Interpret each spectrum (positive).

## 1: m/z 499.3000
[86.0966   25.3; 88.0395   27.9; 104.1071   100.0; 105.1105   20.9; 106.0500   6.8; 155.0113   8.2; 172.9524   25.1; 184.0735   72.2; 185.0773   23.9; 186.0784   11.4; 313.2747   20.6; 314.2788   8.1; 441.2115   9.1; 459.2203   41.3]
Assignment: Small ions: 106.0500 C3H8NO3+, 104.1071 C5H14NO+, 88.0395 C3H6NO2+, 86.0966 C5H12N+. Observed at 390 s.

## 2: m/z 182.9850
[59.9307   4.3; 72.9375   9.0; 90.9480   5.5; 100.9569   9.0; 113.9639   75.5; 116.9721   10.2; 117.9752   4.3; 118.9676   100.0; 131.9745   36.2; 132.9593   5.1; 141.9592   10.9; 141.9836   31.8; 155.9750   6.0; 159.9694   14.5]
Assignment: Likely inorganic or metal-containing ion. Estimated probability 0.80. Observed at 390 s.

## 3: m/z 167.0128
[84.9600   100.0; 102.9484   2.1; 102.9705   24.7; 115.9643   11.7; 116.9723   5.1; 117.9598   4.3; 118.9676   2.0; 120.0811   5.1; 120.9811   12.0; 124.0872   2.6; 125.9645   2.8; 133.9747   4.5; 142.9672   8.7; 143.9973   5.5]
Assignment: Likely inorganic or metal-containing ion. Estimated probability 0.80. Observed at 392 s.

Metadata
Organism or sample type: Mus musculus
MS platform: Q Exactive
Preparation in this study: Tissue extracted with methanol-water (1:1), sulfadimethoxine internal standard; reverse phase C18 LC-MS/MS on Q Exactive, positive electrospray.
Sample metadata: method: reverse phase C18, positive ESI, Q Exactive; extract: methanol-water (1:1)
Project: ABX 3D Mouse Plates 1-16
